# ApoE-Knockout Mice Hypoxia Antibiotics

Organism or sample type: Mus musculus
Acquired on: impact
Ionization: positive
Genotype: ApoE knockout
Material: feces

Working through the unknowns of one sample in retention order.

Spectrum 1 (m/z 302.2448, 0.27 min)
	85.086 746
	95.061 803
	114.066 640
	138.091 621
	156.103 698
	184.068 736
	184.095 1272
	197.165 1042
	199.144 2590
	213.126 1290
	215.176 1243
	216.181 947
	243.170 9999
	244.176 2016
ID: Neutral losses: C3H9N to 243.170. Fragments with one fitting formula: 156.103 C8H14NO2+, 114.066 C4H8N3O+, 95.061 C5H7N2+. Tentative formulas, best first: C15H32N3O3+ 0.08. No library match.

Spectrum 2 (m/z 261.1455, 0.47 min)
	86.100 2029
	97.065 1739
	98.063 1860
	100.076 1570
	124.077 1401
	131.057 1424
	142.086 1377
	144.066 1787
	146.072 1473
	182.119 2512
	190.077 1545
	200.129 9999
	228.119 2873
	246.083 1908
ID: Fragments with one fitting formula: 144.066 C6H10NO3+, 124.077 C7H10NO+. Formula: undetermined. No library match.

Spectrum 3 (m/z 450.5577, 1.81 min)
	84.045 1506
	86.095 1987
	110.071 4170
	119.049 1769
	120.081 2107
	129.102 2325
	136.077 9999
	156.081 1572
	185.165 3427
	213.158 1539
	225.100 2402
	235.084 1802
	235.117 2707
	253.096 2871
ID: Fragments with one fitting formula: 156.081 C11H10N+, 136.077 C8H10NO+, 120.081 C8H10N+, 84.045 C4H6NO+. Possible markers: 136.077 (tyrosine immonium), 120.081 (phenylalanine immonium), 84.045 (glutamate or glutamine fragment). Formula: undetermined. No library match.

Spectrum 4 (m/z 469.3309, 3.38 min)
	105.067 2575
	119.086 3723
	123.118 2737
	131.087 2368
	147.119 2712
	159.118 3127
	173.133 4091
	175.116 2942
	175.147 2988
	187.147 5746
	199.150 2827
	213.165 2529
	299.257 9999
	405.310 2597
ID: Best ion formula, uncertain: C30H45O4+. Another ion of the same compound would help confirm this.

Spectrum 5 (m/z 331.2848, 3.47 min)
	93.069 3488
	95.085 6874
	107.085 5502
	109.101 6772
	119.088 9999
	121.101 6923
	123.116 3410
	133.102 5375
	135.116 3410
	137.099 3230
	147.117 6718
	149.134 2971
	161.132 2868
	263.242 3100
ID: Best ion formula, uncertain: C19H39O4+. (p = 0.54).
Assigned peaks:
149.134 C11H17+
147.117 C11H15+
135.116 C10H15+
121.101 C9H13+
109.101 C8H13+
107.085 C8H11+
95.085 C7H11+
93.069 C7H9+

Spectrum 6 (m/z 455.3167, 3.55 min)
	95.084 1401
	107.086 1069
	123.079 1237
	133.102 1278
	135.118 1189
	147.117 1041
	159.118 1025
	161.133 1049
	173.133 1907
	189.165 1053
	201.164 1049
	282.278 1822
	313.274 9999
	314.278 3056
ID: Best ion formula, uncertain: C29H43O4+. Another ion of the same compound would help confirm this. (p = 0.62).
Assigned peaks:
313.274 C19H37O3+
201.164 C15H21+
189.165 C14H21+
173.133 C13H17+
161.133 C12H17+
159.118 C12H15+
147.117 C11H15+
135.118 C10H15+
107.086 C8H11+

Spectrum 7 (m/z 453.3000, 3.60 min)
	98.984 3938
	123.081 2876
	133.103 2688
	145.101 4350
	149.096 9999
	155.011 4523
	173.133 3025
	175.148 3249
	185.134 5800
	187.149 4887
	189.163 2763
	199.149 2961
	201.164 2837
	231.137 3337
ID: Best ion formula, uncertain: C22H46O7P+. May be an in-source fragment. (p = 0.60).
Assigned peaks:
231.137 C15H19O2+
201.164 C15H21+
199.149 C15H19+
189.163 C14H21+
187.149 C14H19+
185.134 C14H17+
175.148 C13H19+
173.133 C13H17+
155.011 C3H8O5P+
149.096 C10H13O+
145.101 C11H13+
123.081 C8H11O+
98.984 H4O4P+

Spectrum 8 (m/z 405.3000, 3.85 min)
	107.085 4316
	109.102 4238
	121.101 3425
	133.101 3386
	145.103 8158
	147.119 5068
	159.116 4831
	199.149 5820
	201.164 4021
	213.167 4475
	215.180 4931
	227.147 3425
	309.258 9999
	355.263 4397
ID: [M+H]+ of C25H40O4; best candidate, uncertain: methyl (3alpha)-3-hydroxy-12-oxocholan-24-oate, COC(=O)CCC(C)C1CCC2C3CCC4CC(O)CCC4(C)C3CC(=O)C12C. Likely class: Steroids and steroid derivatives. (p = 0.57).
Assigned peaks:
355.263 C24H35O2+ loss of CH6O2
309.258 C23H33+ loss of C2H8O4
215.180 C16H23+
201.164 C15H21+
199.149 C15H19+
159.116 C12H15+
121.101 C9H13+
109.102 C8H13+
107.085 C8H11+
Candidates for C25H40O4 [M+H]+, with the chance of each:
methyl (3alpha)-3-hydroxy-12-oxocholan-24-oate, COC(=O)CCC(C)C1CCC2C3CCC4CC(O)CCC4(C)C3CC(=O)C12C, p=57%
7b-Hydroxy-3-oxo-5b-cholan-24-oate, COC(=O)CCC(C)C1CCC2C3C(O)CC4CC(=O)CCC4(C)C3CCC12C, p=7%
COC(=O)CCC(C)C1CCC2C3CCC4CCCCC4(C)C3C(O)C(=O)C12C, p=7%
COC1CCC2(C)C(CCC3C2CC(=O)C2(C)C(C(C)CCC(=O)O)CCC32)C1, p=3%
none of these, p=26%

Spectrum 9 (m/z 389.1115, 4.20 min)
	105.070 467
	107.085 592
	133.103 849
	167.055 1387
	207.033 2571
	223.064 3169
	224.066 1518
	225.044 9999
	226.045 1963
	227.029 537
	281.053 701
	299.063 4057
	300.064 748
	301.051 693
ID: Tentatively floctafenine, O=C(OCC(O)CO)c1ccccc1Nc1ccnc2c(C(F)(F)F)cccc12 or a related isomer (C20H17F3N2O4, [M+H-H2O]+). (p = 0.58).
Assigned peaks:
225.044 C13H7NO3+•
107.085 C8H11+
105.070 C8H9+
Candidates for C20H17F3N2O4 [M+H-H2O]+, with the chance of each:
floctafenine, O=C(OCC(O)CO)c1ccccc1Nc1ccnc2c(C(F)(F)F)cccc12, p=28%
none of these, p=72%

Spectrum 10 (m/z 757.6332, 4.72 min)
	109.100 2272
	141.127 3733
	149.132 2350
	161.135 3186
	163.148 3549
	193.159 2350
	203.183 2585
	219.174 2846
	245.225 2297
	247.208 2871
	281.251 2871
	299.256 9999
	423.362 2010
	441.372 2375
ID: Best ion formula, uncertain: C48H85O6+.

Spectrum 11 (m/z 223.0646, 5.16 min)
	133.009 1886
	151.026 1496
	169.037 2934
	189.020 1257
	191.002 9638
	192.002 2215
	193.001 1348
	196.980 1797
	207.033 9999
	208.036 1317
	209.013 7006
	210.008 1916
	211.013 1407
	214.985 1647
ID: Formula: undetermined. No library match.

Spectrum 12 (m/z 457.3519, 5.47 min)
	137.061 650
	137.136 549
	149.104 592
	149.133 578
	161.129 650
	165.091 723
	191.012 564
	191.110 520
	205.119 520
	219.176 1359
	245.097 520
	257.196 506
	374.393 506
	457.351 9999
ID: Fragments with one fitting formula: 149.133 C11H17+, 137.061 C8H9O2+. Formula: undetermined. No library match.

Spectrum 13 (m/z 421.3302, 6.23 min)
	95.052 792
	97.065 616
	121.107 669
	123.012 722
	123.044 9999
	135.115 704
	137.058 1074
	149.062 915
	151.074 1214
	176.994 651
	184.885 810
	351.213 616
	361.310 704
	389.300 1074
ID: C26H45O4+; most likely C26H44O4 as [M+H]+. No structure assigned. (p = 0.79).
Assigned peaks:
361.310 C24H41O2+ loss of C2H4O2
123.044 C7H7O2+
97.065 C6H9O+
